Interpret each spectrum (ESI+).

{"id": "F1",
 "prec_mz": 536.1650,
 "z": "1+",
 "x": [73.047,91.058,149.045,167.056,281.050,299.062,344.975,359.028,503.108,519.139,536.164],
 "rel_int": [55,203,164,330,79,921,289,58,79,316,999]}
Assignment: Reads as siloxane background ion. Elutes at 1412 s.

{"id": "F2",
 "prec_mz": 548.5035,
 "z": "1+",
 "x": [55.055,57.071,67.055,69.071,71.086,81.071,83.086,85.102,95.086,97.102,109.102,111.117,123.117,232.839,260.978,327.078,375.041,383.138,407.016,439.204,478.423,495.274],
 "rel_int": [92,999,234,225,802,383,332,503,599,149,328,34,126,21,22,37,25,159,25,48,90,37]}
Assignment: Ion formula probably C35H66NO3+. Elutes at 1428 s.
Assigned peaks: 123.117 = C9H15+ | 109.102 = C8H13+ | 97.102 = C7H13+ | 95.086 = C7H11+ | 85.102 = C6H13+ | 83.086 = C6H11+ | 81.071 = C6H9+ | 71.086 = C5H11+ | 69.071 = C5H9+ | 67.055 = C5H7+ | 57.071 = C4H9+ | 55.055 = C4H7+

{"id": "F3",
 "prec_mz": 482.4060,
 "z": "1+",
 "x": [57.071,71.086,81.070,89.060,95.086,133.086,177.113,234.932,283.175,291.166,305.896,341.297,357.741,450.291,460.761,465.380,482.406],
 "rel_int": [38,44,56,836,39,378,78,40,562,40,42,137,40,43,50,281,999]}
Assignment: C25H56NO7+; most likely C25H52O7 as [M+NH4]+. No structure assigned. Elutes at 1425 s.
Assigned peaks: 482.406 = C25H56NO7+ (precursor) | 465.380 = C25H53O7+ (loss of NH3) | 283.175 = C12H27O7+ | 95.086 = C7H11+ | 81.070 = C6H9+ | 71.086 = C5H11+ | 57.071 = C4H9+
Possible structures for C25H52O7 [M+NH4]+ (probability): CCCCCCCCCCCCCOCCOCCOCCOCCOCCOCCO (28%) | CCCCCCCCCCCC(C)OCCOCCOCCOCCOCCOCCO (in silico) (6%) | something else (66%)

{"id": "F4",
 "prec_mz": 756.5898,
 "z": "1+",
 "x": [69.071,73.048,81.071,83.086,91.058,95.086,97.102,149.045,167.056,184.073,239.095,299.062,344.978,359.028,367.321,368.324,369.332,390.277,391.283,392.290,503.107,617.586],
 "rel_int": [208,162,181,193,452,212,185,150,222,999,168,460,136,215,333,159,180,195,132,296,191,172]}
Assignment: Ion formula probably C43H83NO7P+. Elutes at 1426 s.

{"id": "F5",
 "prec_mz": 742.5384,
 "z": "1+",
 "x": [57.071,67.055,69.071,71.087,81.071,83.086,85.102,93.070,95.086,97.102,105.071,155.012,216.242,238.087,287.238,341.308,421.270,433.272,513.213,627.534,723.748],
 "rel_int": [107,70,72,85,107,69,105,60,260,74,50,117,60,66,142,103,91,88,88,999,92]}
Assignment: The ion is C41H77NO8P+. Elutes at 1428 s.

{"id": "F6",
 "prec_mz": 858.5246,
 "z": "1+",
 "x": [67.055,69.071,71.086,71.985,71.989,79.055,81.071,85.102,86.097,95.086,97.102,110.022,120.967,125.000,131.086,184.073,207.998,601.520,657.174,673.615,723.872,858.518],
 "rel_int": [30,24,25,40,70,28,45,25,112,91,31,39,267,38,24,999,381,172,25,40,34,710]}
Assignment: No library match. Formula: undetermined. Fragments with one fitting formula: 95.086 C7H11+, 86.097 C5H12N+. Elutes at 1413 s.

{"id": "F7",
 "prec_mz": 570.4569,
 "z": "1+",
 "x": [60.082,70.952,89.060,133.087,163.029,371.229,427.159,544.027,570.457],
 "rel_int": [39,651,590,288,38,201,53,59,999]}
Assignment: C29H64NO9+; most likely C29H60O9 as [M+NH4]+. No structure assigned. Likely class: Organooxygen compounds. This scan alone may not settle the call. Elutes at 1436 s.
Assigned peaks: 570.457 = C29H64NO9+ (precursor) | 371.229 = C16H35O9+ | 133.087 = C6H13O3+ | 89.060 = C4H9O2+
Possible structures for C29H60O9 [M+NH4]+ (probability): CCCCCCCCCCCC(C)OCCOCCOCCOCCOCCOCCOCCOCCO (23%) | CCCCCCCCCCCCCOCCOCCOCCOCCOCCOCCOCCOCCO (13%) | CCCCCCCCCCC(CC)OCCOCCOCCOCCOCCOCCOCCOCCO (in silico) (3%) | CCCCCCC(CCCCCC)OCCOCCOCCOCCOCCOCCOCCOCCO (in silico) (3%) | something else (58%)

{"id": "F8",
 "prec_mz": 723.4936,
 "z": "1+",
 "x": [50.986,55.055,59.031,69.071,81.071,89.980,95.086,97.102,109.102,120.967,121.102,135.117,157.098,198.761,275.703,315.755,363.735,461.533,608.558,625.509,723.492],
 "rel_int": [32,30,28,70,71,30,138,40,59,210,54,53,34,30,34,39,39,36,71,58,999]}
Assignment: Ion formula probably C39H73NaO8P+. Elutes at 1425 s.

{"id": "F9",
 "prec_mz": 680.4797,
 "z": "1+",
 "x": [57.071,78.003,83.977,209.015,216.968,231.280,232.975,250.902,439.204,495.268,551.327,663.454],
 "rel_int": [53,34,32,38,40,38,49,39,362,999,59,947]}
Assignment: [M+NH4]+ of C42H63O4P, probably Tris(2,4-di-tert-butylphenyl)phosphate, CC(C)(C)c1ccc(OP(=O)(Oc2ccc(C(C)(C)C)cc2C(C)(C)C)Oc2ccc(C(C)(C)C)cc2C(C)(C)C)c(C(C)(C)C)c1. Elutes at 1436 s.
Assigned peaks: 663.454 = C42H64O4P+ (loss of NH3) | 495.268 = C30H40O4P+ | 439.204 = C26H32O4P+ | 57.071 = C4H9+
Possible structures for C42H63O4P [M+NH4]+ (probability): Tris(2,4-di-tert-butylphenyl)phosphate, CC(C)(C)c1ccc(OP(=O)(Oc2ccc(C(C)(C)C)cc2C(C)(C)C)Oc2ccc(C(C)(C)C)cc2C(C)(C)C)c(C(C)(C)C)c1 (74%) | something else (26%)

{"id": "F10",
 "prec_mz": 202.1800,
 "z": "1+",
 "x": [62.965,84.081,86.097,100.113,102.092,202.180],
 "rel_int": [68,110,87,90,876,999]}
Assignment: The ion is C11H24NO2+. Elutes at 1433 s.
Assigned peaks: 202.180 = C11H24NO2+ (precursor) | 102.092 = C5H12NO+ | 100.113 = C6H14N+ | 86.097 = C5H12N+ | 84.081 = C5H10N+
Possible structures for C11H20O2 [M+NH4]+ (probability): Cyclohexyl isovalerate, CC(C)CC(=O)OC1CCCCC1 (27%) | something else (73%)

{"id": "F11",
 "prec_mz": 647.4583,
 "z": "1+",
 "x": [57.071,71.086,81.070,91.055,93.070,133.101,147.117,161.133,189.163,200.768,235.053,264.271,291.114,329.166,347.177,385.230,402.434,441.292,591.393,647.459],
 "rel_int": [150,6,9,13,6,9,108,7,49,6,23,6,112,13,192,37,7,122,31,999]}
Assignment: C42H64O3P+; most likely C42H63O3P as [M+H]+. No structure assigned. Elutes at 1419 s.
Assigned peaks: 647.459 = C42H64O3P+ (precursor) | 235.053 = C12H12O3P+ | 147.117 = C11H15+ | 133.101 = C10H13+ | 91.055 = C7H7+ | 81.070 = C6H9+ | 57.071 = C4H9+
Possible structures for C42H63O3P [M+H]+ (probability): Irgafos 168, CC(C)(C)c1ccc(OP(Oc2ccc(C(C)(C)C)cc2C(C)(C)C)Oc2ccc(C(C)(C)C)cc2C(C)(C)C)c(C(C)(C)C)c1 (30%) | tris(3,5-ditert-butylphenyl) phosphite, CC(C)(C)c1cc(OP(Oc2cc(C(C)(C)C)cc(C(C)(C)C)c2)Oc2cc(C(C)(C)C)cc(C(C)(C)C)c2)cc(C(C)(C)C)c1 (7%) | something else (63%)

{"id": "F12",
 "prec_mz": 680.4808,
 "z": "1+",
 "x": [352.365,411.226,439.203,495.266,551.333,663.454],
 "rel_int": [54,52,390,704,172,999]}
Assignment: [M+NH4]+ of C42H63O4P, probably Tris(2,4-di-tert-butylphenyl)phosphate, CC(C)(C)c1ccc(OP(=O)(Oc2ccc(C(C)(C)C)cc2C(C)(C)C)Oc2ccc(C(C)(C)C)cc2C(C)(C)C)c(C(C)(C)C)c1. Elutes at 1424 s.
Assigned peaks: 663.454 = C42H64O4P+ (loss of NH3) | 495.266 = C30H40O4P+
Possible structures for C42H63O4P [M+NH4]+ (probability): Tris(2,4-di-tert-butylphenyl)phosphate, CC(C)(C)c1ccc(OP(=O)(Oc2ccc(C(C)(C)C)cc2C(C)(C)C)Oc2ccc(C(C)(C)C)cc2C(C)(C)C)c(C(C)(C)C)c1 (74%) | something else (26%)

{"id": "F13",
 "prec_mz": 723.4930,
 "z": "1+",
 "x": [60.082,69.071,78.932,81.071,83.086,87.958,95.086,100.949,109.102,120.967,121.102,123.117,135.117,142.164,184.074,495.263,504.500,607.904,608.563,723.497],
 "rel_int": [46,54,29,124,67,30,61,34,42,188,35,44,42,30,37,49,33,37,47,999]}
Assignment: Ion formula probably C39H73NaO8P+. This scan alone may not settle the call. Elutes at 1437 s.

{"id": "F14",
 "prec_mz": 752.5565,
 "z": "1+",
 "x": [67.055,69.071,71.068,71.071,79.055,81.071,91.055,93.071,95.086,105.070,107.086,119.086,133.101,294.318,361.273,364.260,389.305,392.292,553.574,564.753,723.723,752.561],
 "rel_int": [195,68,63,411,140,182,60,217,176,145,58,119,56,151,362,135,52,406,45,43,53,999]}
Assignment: The ion is C41H80NNaO7P+. This ion alone may not settle the call. Elutes at 1423 s.
Assigned peaks: 752.561 = C41H80NNaO7P+ (precursor) | 553.574 = C40H73+ | 389.305 = C23H42NaO3+ | 361.273 = C21H38NaO3+ | 294.318 = C20H40N+ | 133.101 = C10H13+ | 119.086 = C9H11+ | 107.086 = C8H11+ | 105.070 = C8H9+ | 95.086 = C7H11+ | 93.071 = C7H9+ | 91.055 = C7H7+ | 81.071 = C6H9+ | 79.055 = C6H7+ | 69.071 = C5H9+ | 67.055 = C5H7+

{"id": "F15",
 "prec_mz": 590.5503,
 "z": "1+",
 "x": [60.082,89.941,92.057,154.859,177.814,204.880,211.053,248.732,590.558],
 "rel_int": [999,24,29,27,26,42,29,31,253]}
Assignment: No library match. Formula candidates: C38H72NO3+ (score 0.67, explains 45%). The first would be C38H71NO3 as [M+H]+. Fragments with one fitting formula: 60.082 C3H10N+. Elutes at 1432 s.

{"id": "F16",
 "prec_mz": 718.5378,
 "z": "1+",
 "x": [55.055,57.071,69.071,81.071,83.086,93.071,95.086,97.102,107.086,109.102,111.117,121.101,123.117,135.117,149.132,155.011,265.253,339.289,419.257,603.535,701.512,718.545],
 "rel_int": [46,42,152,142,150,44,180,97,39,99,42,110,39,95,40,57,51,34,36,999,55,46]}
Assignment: The ion is C39H77NO8P+. Elutes at 1426 s.

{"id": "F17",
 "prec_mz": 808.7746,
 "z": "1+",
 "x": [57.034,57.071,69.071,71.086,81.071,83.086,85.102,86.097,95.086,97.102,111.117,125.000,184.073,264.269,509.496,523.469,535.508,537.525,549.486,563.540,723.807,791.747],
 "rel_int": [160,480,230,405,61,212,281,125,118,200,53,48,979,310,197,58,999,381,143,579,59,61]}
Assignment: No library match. Formula: undetermined. Fragments with one fitting formula: 111.117 C8H15+, 97.102 C7H13+, 95.086 C7H11+, 86.097 C5H12N+, 85.102 C6H13+, 83.086 C6H11+, 81.071 C6H9+, 71.086 C5H11+, 69.071 C5H9+, 57.034 C3H5O+. Elutes at 1412 s.

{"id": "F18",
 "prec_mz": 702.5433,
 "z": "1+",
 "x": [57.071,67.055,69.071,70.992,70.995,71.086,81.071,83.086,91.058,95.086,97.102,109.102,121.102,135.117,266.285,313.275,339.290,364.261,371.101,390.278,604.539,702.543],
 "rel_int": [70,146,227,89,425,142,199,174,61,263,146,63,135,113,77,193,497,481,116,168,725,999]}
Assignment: The ion is C39H77NO7P+. Elutes at 1431 s.
Assigned peaks: 702.543 = C39H77NO7P+ (precursor) | 390.278 = C20H41NO4P+ | 339.290 = C21H39O3+ | 313.275 = C19H37O3+ | 266.285 = C18H36N+ | 135.117 = C10H15+ | 121.102 = C9H13+ | 109.102 = C8H13+ | 97.102 = C7H13+ | 95.086 = C7H11+ | 83.086 = C6H11+ | 81.071 = C6H9+ | 71.086 = C5H11+ | 69.071 = C5H9+ | 67.055 = C5H7+ | 57.071 = C4H9+

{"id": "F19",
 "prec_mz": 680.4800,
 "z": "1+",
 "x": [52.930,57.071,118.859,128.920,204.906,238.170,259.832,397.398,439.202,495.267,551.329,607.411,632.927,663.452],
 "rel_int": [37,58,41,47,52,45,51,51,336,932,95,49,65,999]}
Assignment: Ion formula probably C42H67NO4P+. This ion alone may not settle the call. Elutes at 1414 s.

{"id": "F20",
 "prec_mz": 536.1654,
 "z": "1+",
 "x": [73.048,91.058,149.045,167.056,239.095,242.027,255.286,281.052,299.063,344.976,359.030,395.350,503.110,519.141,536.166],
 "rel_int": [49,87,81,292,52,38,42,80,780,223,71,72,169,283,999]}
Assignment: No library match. Formula: undetermined. Precursor loses NH3 to 519.141. Fragments with one fitting formula: 149.045 C5H9O5+. Elutes at 1435 s.

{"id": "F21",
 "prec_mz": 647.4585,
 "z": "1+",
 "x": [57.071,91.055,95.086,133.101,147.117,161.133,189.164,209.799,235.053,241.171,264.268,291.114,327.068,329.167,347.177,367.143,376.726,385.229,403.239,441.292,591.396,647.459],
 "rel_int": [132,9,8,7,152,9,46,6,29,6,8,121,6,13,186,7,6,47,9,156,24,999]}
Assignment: Tentatively Irgafos 168, CC(C)(C)c1ccc(OP(Oc2ccc(C(C)(C)C)cc2C(C)(C)C)Oc2ccc(C(C)(C)C)cc2C(C)(C)C)c(C(C)(C)C)c1 or a related isomer (C42H63O3P, [M+H]+). Elutes at 1430 s.
Assigned peaks: 647.459 = C42H64O3P+ (precursor) | 347.177 = C20H28O3P+ | 235.053 = C12H12O3P+ | 189.164 = C14H21+ | 161.133 = C12H17+ | 147.117 = C11H15+ | 95.086 = C7H11+ | 91.055 = C7H7+ | 57.071 = C4H9+
Possible structures for C42H63O3P [M+H]+ (probability): Irgafos 168, CC(C)(C)c1ccc(OP(Oc2ccc(C(C)(C)C)cc2C(C)(C)C)Oc2ccc(C(C)(C)C)cc2C(C)(C)C)c(C(C)(C)C)c1 (50%) | tris(3,5-ditert-butylphenyl) phosphite, CC(C)(C)c1cc(OP(Oc2cc(C(C)(C)C)cc(C(C)(C)C)c2)Oc2cc(C(C)(C)C)cc(C(C)(C)C)c2)cc(C(C)(C)C)c1 (4%) | something else (46%)

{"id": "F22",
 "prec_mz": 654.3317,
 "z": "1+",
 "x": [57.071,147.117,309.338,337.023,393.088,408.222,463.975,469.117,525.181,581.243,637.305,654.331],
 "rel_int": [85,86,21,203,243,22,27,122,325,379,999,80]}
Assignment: Ion formula probably C33H54NO8P2+. Elutes at 1430 s.

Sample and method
Organism or sample type: Mus musculus
Instrument: Q Exactive
Run details: method: reverse phase LC, Q Exactive, positive mode; material: whole brain; genotype: wild type; extract: chloroform lipid extract, 3x diluted
Dataset: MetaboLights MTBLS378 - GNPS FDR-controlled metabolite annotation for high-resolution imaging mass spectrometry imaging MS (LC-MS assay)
